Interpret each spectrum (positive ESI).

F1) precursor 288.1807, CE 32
288.180; 24 <C14H26NO5+ precursor>
271.226; 40
271.190; 34
271.153; 58 <C14H23O5+ (loss of NH3)>
253.179; 40
253.143; 60 <C14H21O4+ (loss of H2O + NH3)>
235.133; 22 <C14H19O3+ (loss of 2 H2O + NH3)>
211.132; 28 <C12H19O3+ (loss of C2H7NO2)>
193.122; 28 <C12H17O2+ (loss of C2H9NO3)>
179.106; 24 <C11H15O2+ (loss of C3H11NO3)>
169.122; 36 <C10H17O2+ (loss of C4H9NO3)>
153.091; 31 <C9H13O2+ (loss of C5H13NO3)>
151.112; 26 <C10H15O+ (loss of C4H11NO4)>
149.133; 27 <C11H17+ (loss of C3H9NO5)>
137.096; 22 <C9H13O+ (loss of C5H13NO4)>
135.080; 23 <C9H11O+ (loss of C5H15NO4)>
125.096; 26 <C8H13O+ (loss of C6H13NO4)>
123.116; 34
123.080; 75
121.101; 24
119.085; 23 <C9H11+ (loss of C5H15NO5)>
115.075; 26 <C6H11O2+ (loss of C8H15NO3)>
113.059; 76 <C6H9O2+ (loss of C8H17NO3)>
111.080; 82 <C7H11O+ (loss of C7H15NO4)>
109.101; 59 <C8H13+ (loss of C6H13NO5)>
109.064; 30 <C7H9O+ (loss of C7H17NO4)>
107.085; 28 <C8H11+ (loss of C6H15NO5)>
101.060; 54 <C5H9O2+ (loss of C9H17NO3)>
99.044; 93 <C5H7O2+ (loss of C9H19NO3)>
97.065; 100 <C6H9O+ (loss of C8H17NO4)>
95.085; 43 <C7H11+ (loss of C7H15NO5)>
93.070; 32 <C7H9+ (loss of C7H17NO5)>
83.085; 29 <C6H11+>
81.070; 28 <C6H9+>
71.049; 22 <C4H7O+>
69.070; 30 <C5H9+>
Result: Ion C14H26NO5+, likely [M+NH4]+ of C14H22O5; structure open. Confidence 0.82. Observed at 3.8 min.

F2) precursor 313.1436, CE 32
205.085; 4 <C12H13O3+ (loss of C7H8O)>
149.023; 41 <C8H5O3+ (loss of C11H16O)>
123.080; 5
109.101; 8 <C8H13+>
97.065; 5 <C6H9O+>
95.085; 7 <C7H11+>
91.054; 100 <C7H7+>
83.085; 5 <C6H11+>
69.070; 7 <C5H9+>
57.070; 6 <C4H9+>
Result: Likely Benzyl butyl phthalate, CCCCOC(=O)c1ccccc1C(=O)OCc1ccccc1 or a close isomer (C19H20O4, [M+H]+). Likely class: Benzene and substituted derivatives. Confidence 0.89. The spectrum may be mixed. Observed at 3.7 min.
Possible structures for C19H20O4 [M+H]+ (probability): Benzyl butyl phthalate, CCCCOC(=O)c1ccccc1C(=O)OCc1ccccc1: 0.89; none of these: 0.11

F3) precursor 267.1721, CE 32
253.179; 5
155.046; 6 <C4H12O4P+ (loss of C8H16)>
123.117; 5
121.101; 4
109.101; 12 <C8H13+ (loss of C4H15O4P)>
98.984; 100 <H4O4P+ (loss of C12H24)>
95.085; 6 <C7H11+ (loss of C5H17O4P)>
85.065; 5 <C5H9O+ (loss of C7H19O3P)>
69.070; 4 <C5H9+ (loss of C7H19O4P)>
57.070; 4 <C4H9+ (*CCCC)>
Result: Likely Tributyl phosphate, CCCCOP(=O)(OCCCC)OCCCC (C12H27O4P, [M+H]+). Likely class: Organic phosphoric acids and derivatives. Confidence 0.79. The spectrum may be mixed. Observed at 3.7 min.
Possible structures for C12H27O4P [M+H]+ (probability): Tributyl phosphate, CCCCOP(=O)(OCCCC)OCCCC: 0.79; none of these: 0.21

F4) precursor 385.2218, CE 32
385.223; 18 <C20H33O7+ precursor>
368.287; 17
367.285; 35
349.271; 31
339.289; 19
331.262; 18
321.278; 45
141.090; 30 <C8H13O2+>
137.096; 25 <C9H13O+>
137.057; 17
125.096; 22 <C8H13O+>
123.117; 48
123.080; 76
123.041; 19
121.101; 35
119.085; 16 <C9H11+>
113.060; 33 <C6H9O2+>
111.117; 16 <C8H15+>
111.080; 19 <C7H11O+>
111.044; 18 <C6H7O2+>
109.101; 74 <C8H13+>
109.065; 20 <C7H9O+>
107.085; 27 <C8H11+>
101.059; 16 <C5H9O2+>
99.080; 18 <C6H11O+>
99.044; 43 <C5H7O2+>
97.101; 21 <C7H13+>
97.065; 100 <C6H9O+>
95.085; 67 <C7H11+>
93.070; 27 <C7H9+>
83.085; 35 <C6H11+>
81.070; 39 <C6H9+>
79.054; 28 <C6H7+>
69.070; 58 <C5H9+>
67.054; 35 <C5H7+>
55.054; 20 <C4H7+>
Result: Tentative composition C20H33O7+. This ion alone may not settle the call. Confidence 0.75. The spectrum may be mixed. Observed at 3.8 min.

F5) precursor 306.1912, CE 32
289.216; 13
289.127; 18
271.205; 13
271.151; 9
271.118; 9
229.106; 8 <C11H17O5+ (loss of C3H11NO)>
211.132; 8 <C12H19O3+ (loss of C2H9NO3)>
183.101; 13
169.086; 20
157.085; 9 <C8H13O3+ (loss of C6H15NO3)>
127.074; 10 <C7H11O2+ (loss of C7H17NO4)>
123.117; 13
123.080; 34
121.101; 13
115.075; 16 <C6H11O2+ (loss of C8H17NO4)>
113.060; 100 <C6H9O2+ (loss of C8H19NO4)>
111.080; 27 <C7H11O+ (loss of C7H17NO5)>
111.044; 8 <C6H7O2+ (loss of C8H21NO4)>
109.101; 18 <C8H13+ (loss of C6H15NO6)>
109.065; 16 <C7H9O+ (loss of C7H19NO5)>
101.060; 29 <C5H9O2+>
99.044; 30 <C5H7O2+>
97.065; 61 <C6H9O+>
95.085; 19 <C7H11+>
95.049; 11 <C6H7O+>
93.070; 16 <C7H9+>
85.065; 13 <C5H9O+>
81.070; 14 <C6H9+>
79.054; 11 <C6H7+>
73.065; 11 <C4H9O+>
71.049; 16 <C4H7O+>
69.070; 21 <C5H9+>
67.054; 18 <C5H7+>
59.049; 9 <C3H7O+>
57.070; 9 <C4H9+>
55.054; 19 <C4H7+>
Result: Ion C14H28NO6+, likely [M+NH4]+ of C14H24O6; structure open. Confidence 0.78. Observed at 3.9 min.

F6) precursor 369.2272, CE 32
369.225; 7 <C20H33O6+ precursor>
351.288; 8
351.252; 9
311.185; 21 <C17H27O5+ (loss of C3H6O)>
141.091; 22 <C8H13O2+>
139.111; 27 <C9H15O+>
139.075; 9 <C8H11O2+>
137.096; 19 <C9H13O+>
133.101; 8 <C10H13+>
131.070; 11 <C6H11O3+>
125.096; 8 <C8H13O+>
123.116; 16
123.080; 100
121.101; 33
119.085; 10 <C9H11+>
115.075; 8 <C6H11O2+>
113.059; 18 <C6H9O2+>
111.080; 10 <C7H11O+>
109.101; 30 <C8H13+>
109.064; 7 <C7H9O+>
107.085; 12 <C8H11+>
101.060; 19 <C5H9O2+>
99.080; 9 <C6H11O+>
99.044; 36 <C5H7O2+>
97.065; 40 <C6H9O+>
95.085; 31 <C7H11+>
93.070; 10 <C7H9+>
85.064; 7 <C5H9O+>
83.085; 12 <C6H11+>
81.070; 14 <C6H9+>
71.049; 10 <C4H7O+>
69.070; 19 <C5H9+>
67.054; 15 <C5H7+>
59.049; 12 <C3H7O+>
57.033; 9 <C3H5O+>
55.054; 9 <C4H7+>
Result: Ion C20H33O6+, likely [M+H]+ of C20H32O6; structure open. This scan alone may not settle the call. Confidence 0.75. Observed at 3.7 min.

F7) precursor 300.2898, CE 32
300.290; 100 <C18H38NO2+ precursor>
283.226; 4
283.154; 6
283.117; 1
265.215; 4
265.180; 1
265.143; 2
237.148; 1
214.192; 1
179.106; 3
137.095; 2 <C9H13O+ (loss of C9H25NO)>
135.116; 1 <C10H15+ (loss of C8H23NO2)>
127.112; 1 <C8H15O+ (loss of C10H23NO)>
125.059; 1
123.117; 1
123.080; 3
121.101; 2
115.075; 1 <C6H11O2+ (loss of C12H27N)>
113.060; 2 <C6H9O2+ (loss of C12H29N)>
111.080; 1 <C7H11O+ (loss of C11H27NO)>
111.044; 2
109.101; 3 <C8H13+ (loss of C10H25NO2)>
109.064; 1 <C7H9O+ (loss of C11H29NO)>
107.085; 1 <C8H11+ (loss of C10H27NO2)>
104.070; 11 <C4H10NO2+ (loss of C14H28)>
101.059; 1 <C5H9O2+ (loss of C13H29N)>
99.044; 2 <C5H7O2+>
97.065; 4 <C6H9O+>
95.085; 3 <C7H11+>
83.085; 1 <C6H11+>
81.070; 2 <C6H9+>
71.085; 3 <C5H11+>
69.070; 1 <C5H9+>
67.054; 1 <C5H7+>
58.065; 14 <C3H8N+>
57.070; 6 <C4H9+>
Result: Ion C18H38NO2+, likely [M+H]+ of C18H37NO2; structure open. Likely class: Carboxylic acids and derivatives. Confidence 0.78. The spectrum may be mixed. Observed at 3.7 min.

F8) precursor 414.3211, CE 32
414.322; 16 <C23H44NO5+ precursor>
397.289; 38
379.327; 25
361.311; 13
337.273; 44 <C21H37O3+ (loss of C2H7NO2)>
319.263; 19 <C21H35O2+ (loss of C2H9NO3)>
169.086; 16 <C9H13O3+>
151.148; 23 <C11H19+>
149.132; 20 <C11H17+>
137.133; 16 <C10H17+>
137.096; 24 <C9H13O+>
135.117; 14 <C10H15+>
127.112; 13 <C8H15O+>
125.096; 19 <C8H13O+>
123.116; 39
123.080; 64
121.101; 36
119.085; 17 <C9H11+>
113.060; 24 <C6H9O2+>
111.080; 13 <C7H11O+>
111.044; 13 <C6H7O2+>
109.101; 100 <C8H13+>
109.065; 16 <C7H9O+>
107.086; 26 <C8H11+>
99.080; 29 <C6H11O+>
99.044; 17 <C5H7O2+>
97.101; 13 <C7H13+>
97.065; 29 <C6H9O+>
95.085; 67 <C7H11+>
85.064; 16 <C5H9O+>
83.085; 28 <C6H11+>
81.070; 27 <C6H9+>
69.070; 41 <C5H9+>
67.054; 17 <C5H7+>
57.070; 13 <C4H9+>
55.054; 13 <C4H7+>
Result: Ion C23H44NO5+, likely [M+NH4]+ of C23H40O5; structure open. Confidence 0.77. Observed at 3.8 min.

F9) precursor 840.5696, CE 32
840.570; 100 <C42H82NO15+ precursor>
823.542; 19 <C42H79O15+ (loss of NH3)>
277.216; 16 <C18H29O2+>
233.190; 15 <C16H25O+>
177.112; 7 <C8H17O4+>
175.096; 3 <C8H15O4+>
165.091; 5 <C10H13O2+>
149.096; 3 <C10H13O+>
147.080; 7 <C10H11O+>
133.086; 27 <C6H13O3+>
131.070; 4 <C6H11O3+>
121.065; 11 <C8H9O+>
89.060; 55 <C4H9O2+>
87.044; 16 <C4H7O2+>
73.065; 2 <C4H9O+>
Result: Ion C42H82NO15+, likely [M+NH4]+ of C42H78O15; structure open. Confidence 0.73. Observed at 3.9 min.
Possible structures for C42H78O15 [M+NH4]+ (probability): Triton X-100.14, CC(C)(C)CC(C)(C)c1ccc(OCCOCCOCCOCCOCCOCCOCCOCCOCCOCCOCCOCCOCCOCCO)cc1: 0.30; CCCCCCCCc1ccc(OCCOCCOCCOCCOCCOCCOCCOCCOCCOCCOCCOCCOCCOCCO)cc1: 0.15; none of these: 0.55

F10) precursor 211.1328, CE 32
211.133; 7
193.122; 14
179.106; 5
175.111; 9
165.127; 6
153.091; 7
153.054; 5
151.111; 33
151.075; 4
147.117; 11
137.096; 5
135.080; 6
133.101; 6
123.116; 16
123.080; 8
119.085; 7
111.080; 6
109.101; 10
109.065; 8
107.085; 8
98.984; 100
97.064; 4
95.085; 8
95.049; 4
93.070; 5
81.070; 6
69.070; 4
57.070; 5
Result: Ion C12H19O3+, likely [M+H]+ of C12H18O3; structure open. Much of the strong signal is not assigned to this ion. Observed at 3.7 min.

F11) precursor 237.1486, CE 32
237.148; 28 <C14H21O3+ precursor>
219.173; 14
219.137; 35 <C14H19O2+ (loss of H2O)>
219.101; 19
209.117; 86 <C12H17O3+ (loss of C2H4)>
195.101; 16 <C11H15O3+ (loss of C3H6)>
195.036; 63
191.106; 27 <C12H15O2+ (loss of C2H6O)>
181.049; 53
179.106; 88 <C11H15O2+ (loss of C3H6O)>
177.127; 26 <C12H17O+ (loss of C2H4O2)>
161.132; 13 <C12H17+ (loss of C2H4O3)>
161.095; 13 <C11H13O+ (loss of C3H8O2)>
159.117; 27 <C12H15+ (loss of C2H6O3)>
153.054; 26 <C8H9O3+ (loss of C6H12)>
149.096; 13 <C10H13O+ (loss of C4H8O2)>
139.075; 12 <C8H11O2+ (loss of C6H10O)>
137.096; 41 <C9H13O+ (loss of C5H8O2)>
135.116; 16 <C10H15+ (loss of C4H6O3)>
133.101; 16 <C10H13+ (loss of C4H8O3)>
125.096; 14 <C8H13O+ (loss of C6H8O2)>
125.059; 12 <C7H9O2+ (loss of C7H12O)>
123.080; 49
121.101; 32
119.085; 20 <C9H11+ (loss of C5H10O3)>
116.968; 100
111.080; 20 <C7H11O+ (loss of C7H10O2)>
111.044; 34 <C6H7O2+ (loss of C8H14O)>
109.101; 25 <C8H13+ (loss of C6H8O3)>
109.065; 17 <C7H9O+ (loss of C7H12O2)>
107.085; 24 <C8H11+ (loss of C6H10O3)>
97.065; 20 <C6H9O+ (loss of C8H12O2)>
95.085; 21 <C7H11+ (loss of C7H10O3)>
81.070; 17 <C6H9+ (loss of C8H12O3)>
69.070; 14 <C5H9+ (loss of C9H12O3)>
57.070; 29 <C4H9+ (loss of C10H12O3)>
Result: Ion C14H21O3+, likely [M+H]+ of C14H20O3; structure open. Confidence 0.73. The spectrum may be mixed. Observed at 3.7 min.
Possible structures for C14H20O3 [M+H]+ (probability): CC(=O)C=C(C)C12OOC(C=C1C)CC2(C)C: 0.11; none of these: 0.89

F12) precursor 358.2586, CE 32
341.271; 12
341.195; 20
323.258; 10
323.185; 10
309.206; 49 <C18H29O4+ (loss of CH7NO)>
295.190; 18 <C17H27O4+ (loss of C2H9NO)>
277.179; 100 <C17H25O3+ (loss of C2H11NO2)>
249.185; 11 <C16H25O2+ (loss of C3H11NO3)>
169.085; 11 <C9H13O3+ (loss of C10H23NO2)>
139.075; 9 <C8H11O2+>
137.096; 14 <C9H13O+>
137.059; 58 <C8H9O2+>
135.116; 13 <C10H15+>
125.096; 8 <C8H13O+>
125.059; 9 <C7H9O2+>
123.117; 19
123.080; 22
121.101; 18
113.060; 18 <C6H9O2+>
111.080; 12 <C7H11O+>
111.044; 18 <C6H7O2+>
109.101; 42 <C8H13+>
109.065; 16 <C7H9O+>
107.086; 14 <C8H11+>
101.060; 9 <C5H9O2+>
99.080; 9 <C6H11O+>
99.044; 17 <C5H7O2+>
97.064; 25 <C6H9O+>
95.085; 33 <C7H11+>
93.070; 10 <C7H9+>
85.065; 9 <C5H9O+>
83.085; 17 <C6H11+>
81.070; 18 <C6H9+>
69.070; 20 <C5H9+>
67.054; 9 <C5H7+>
55.054; 10 <C4H7+>
Result: Ion C19H36NO5+, likely [M+NH4]+ of C19H32O5; structure open. Confidence 0.82. The spectrum may be mixed. Observed at 3.8 min.
Possible structures for C19H32O5 [M+NH4]+ (probability): COC(=O)CCCCCCCCCCC1(OC)OC(=O)C(C)=C1C: 0.36; none of these: 0.64

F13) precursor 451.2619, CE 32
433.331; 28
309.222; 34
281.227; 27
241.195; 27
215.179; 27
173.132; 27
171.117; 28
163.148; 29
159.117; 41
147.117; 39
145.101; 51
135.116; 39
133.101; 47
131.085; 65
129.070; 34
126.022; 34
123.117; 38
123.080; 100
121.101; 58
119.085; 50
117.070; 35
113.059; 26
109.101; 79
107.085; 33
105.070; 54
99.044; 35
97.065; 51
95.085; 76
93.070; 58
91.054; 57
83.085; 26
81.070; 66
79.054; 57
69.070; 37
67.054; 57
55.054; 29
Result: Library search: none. Formula candidates: C32H35O2+ 0.26. Fragments with one fitting formula: 173.132 C13H17+, 171.117 C13H15+, 163.148 C12H19+, 159.117 C12H15+, 147.117 C11H15+, 145.101 C11H13+, 135.116 C10H15+, 133.101 C10H13+, 131.085 C10H11+, 129.070 C10H9+, 119.085 C9H11+, 117.070 C9H9+, 109.101 C8H13+, 107.085 C8H11+, 105.070 C8H9+, 95.085 C7H11+, 93.070 C7H9+, 91.054 C7H7+, 83.085 C6H11+, 81.070 C6H9+, 79.054 C6H7+, 69.070 C5H9+, 67.054 C5H7+, 55.054 C4H7+. Observed at 3.8 min.

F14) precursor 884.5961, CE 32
884.597; 100 <C44H86NO16+ precursor>
867.568; 16 <C44H83O16+ (loss of NH3)>
590.326; 3
300.999; 6
277.216; 13 <C18H29O2+>
233.190; 11 <C16H25O+>
184.073; 4
177.113; 6 <C8H17O4+>
175.096; 3 <C8H15O4+>
165.091; 3 <C10H13O2+>
149.095; 2 <C10H13O+>
147.080; 6 <C10H11O+>
135.080; 2 <C9H11O+>
133.086; 23 <C6H13O3+>
131.070; 3 <C6H11O3+>
123.080; 2
121.065; 9 <C8H9O+>
118.078; 2
97.065; 3 <C6H9O+>
95.085; 2 <C7H11+>
89.060; 43 <C4H9O2+>
87.044; 14 <C4H7O2+>
73.065; 2 <C4H9O+>
Result: [M+NH4]+ of C44H82O16; best candidate, uncertain: CC(C)(C)CC(C)(C)c1ccc(OCCOCCOCCOCCOCCOCCOCCOCCOCCOCCOCCOCCOCCOCCOCCO)cc1. Confidence 0.54. Observed at 3.9 min.
Possible structures for C44H82O16 [M+NH4]+ (probability): CC(C)(C)CC(C)(C)c1ccc(OCCOCCOCCOCCOCCOCCOCCOCCOCCOCCOCCOCCOCCOCCOCCO)cc1: 0.54; none of these: 0.46

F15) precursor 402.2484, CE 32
402.253; 23
385.297; 29
385.221; 18 <C20H33O7+ (loss of NH3)>
367.286; 37
356.352; 21
321.278; 15
157.085; 19 <C8H13O3+>
141.091; 30 <C8H13O2+>
139.075; 14 <C8H11O2+>
137.096; 24 <C9H13O+>
125.096; 15 <C8H13O+>
123.117; 44
123.080; 69
121.101; 35
119.085; 16 <C9H11+>
115.075; 19 <C6H11O2+>
113.060; 39 <C6H9O2+>
111.080; 36 <C7H11O+>
109.101; 64 <C8H13+>
109.064; 21 <C7H9O+>
107.085; 26 <C8H11+>
101.060; 33 <C5H9O2+>
99.080; 23 <C6H11O+>
99.044; 52 <C5H7O2+>
97.101; 18 <C7H13+>
97.065; 100 <C6H9O+>
95.085; 61 <C7H11+>
93.070; 15 <C7H9+>
83.085; 33 <C6H11+>
81.070; 28 <C6H9+>
79.054; 16 <C6H7+>
71.049; 22 <C4H7O+>
69.070; 48 <C5H9+>
67.054; 24 <C5H7+>
59.049; 21 <C3H7O+>
55.054; 25 <C4H7+>
Result: Tentative composition C20H36NO7+. Confidence 0.76. The spectrum may be mixed. Observed at 3.8 min.

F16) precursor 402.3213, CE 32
385.294; 58 <C22H41O5+ (loss of NH3)>
367.285; 81 <C22H39O4+ (loss of H2O + NH3)>
356.352; 45
349.273; 22 <C22H37O3+ (loss of 2 H2O + NH3)>
325.201; 26
321.278; 33 <C21H37O2+ (loss of CH7NO3)>
157.085; 27 <C8H13O3+>
153.091; 26 <C9H13O2+>
141.090; 34 <C8H13O2+>
139.075; 23 <C8H11O2+>
137.096; 30 <C9H13O+>
125.096; 36 <C8H13O+>
123.116; 66
123.080; 87
121.101; 51
115.075; 33 <C6H11O2+>
113.059; 57 <C6H9O2+>
111.080; 54 <C7H11O+>
111.044; 28 <C6H7O2+>
109.101; 86 <C8H13+>
109.065; 28 <C7H9O+>
107.086; 40 <C8H11+>
101.060; 32 <C5H9O2+>
99.080; 29 <C6H11O+>
99.044; 80 <C5H7O2+>
97.101; 26 <C7H13+>
97.065; 100 <C6H9O+>
95.085; 78 <C7H11+>
93.070; 28 <C7H9+>
85.064; 22 <C5H9O+>
83.085; 50 <C6H11+>
81.070; 30 <C6H9+>
69.070; 67 <C5H9+>
67.054; 32 <C5H7+>
59.049; 24 <C3H7O+>
55.054; 38 <C4H7+>
Result: Ion C22H44NO5+, likely [M+NH4]+ of C22H40O5; structure open. Confidence 0.79. The spectrum may be mixed. Observed at 3.7 min.

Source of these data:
Organism: Mus musculus
Acquired on: Thermo Q Exactive HF hybrid Orbitrap
This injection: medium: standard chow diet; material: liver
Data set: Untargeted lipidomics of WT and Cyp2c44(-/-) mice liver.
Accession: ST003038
